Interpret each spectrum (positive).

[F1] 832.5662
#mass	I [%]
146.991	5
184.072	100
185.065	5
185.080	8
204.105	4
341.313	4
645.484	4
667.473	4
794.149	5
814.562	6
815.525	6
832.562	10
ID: Tentatively CCCCCCC=CCCCCCCCC(=O)OCC(COP(=O)([O-])OCC[N+](C)(C)C)OC(=O)CCCCCCC1C(O)CC(O)C1C=CC(O)CCCCC or a related isomer (C44H82NO11P, [M+H]+). Retention 447 s.
Annotated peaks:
146.991 = C4H3O6+
185.065 = C5H13O7+
185.080 = C9H13O4+
645.484 = C36H70O7P+
814.562 = C44H81NO10P+ (H2O lost)
832.562 = C44H83NO11P+ precursor

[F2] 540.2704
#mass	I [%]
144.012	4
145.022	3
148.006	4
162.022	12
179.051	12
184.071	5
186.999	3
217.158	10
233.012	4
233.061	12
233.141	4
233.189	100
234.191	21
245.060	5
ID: Best ion formula, uncertain: C26H42N3O7S+. Retention 299 s.
Annotated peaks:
144.012 = C5H6NO2S+
162.022 = C5H8NO3S+
217.158 = C15H21O+
233.189 = C16H25O+

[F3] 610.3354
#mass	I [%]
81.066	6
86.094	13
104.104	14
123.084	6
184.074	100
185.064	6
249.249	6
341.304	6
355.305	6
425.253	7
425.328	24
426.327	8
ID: A weak lead: PS 22:1;O, C28H52NO11P, [M+H]+. Retention 449 s.
Annotated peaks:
185.064 = C5H13O7+
341.304 = C21H41O3+
425.253 = C23H37O7+
425.328 = C25H45O5+

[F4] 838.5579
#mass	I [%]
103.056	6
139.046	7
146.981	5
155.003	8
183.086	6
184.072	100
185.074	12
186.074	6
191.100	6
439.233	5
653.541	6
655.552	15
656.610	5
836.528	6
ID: Probably PC 38:6;O2, C46H80NO10P, as [M+H]+. Retention 560 s.
Annotated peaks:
183.086 = C6H15O6+

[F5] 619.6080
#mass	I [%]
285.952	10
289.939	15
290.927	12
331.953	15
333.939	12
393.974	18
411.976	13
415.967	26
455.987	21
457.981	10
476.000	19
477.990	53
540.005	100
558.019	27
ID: Likely inorganic or metal-containing ion. A better scan would help confirm this. Retention 540 s.

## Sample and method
Species: Mus musculus
Acquired on: maXis
Extract: methanol-water (7:3)
Method: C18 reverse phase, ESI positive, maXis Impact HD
Material: esophagus
Treatment: gavage of Taurocholic acid
Health: healthy
Background: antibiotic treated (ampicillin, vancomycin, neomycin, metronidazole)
Title: Antibiotic Mice All Tissue
Tags: Antibiotics, Bile Acids, Mice tissue
MassIVE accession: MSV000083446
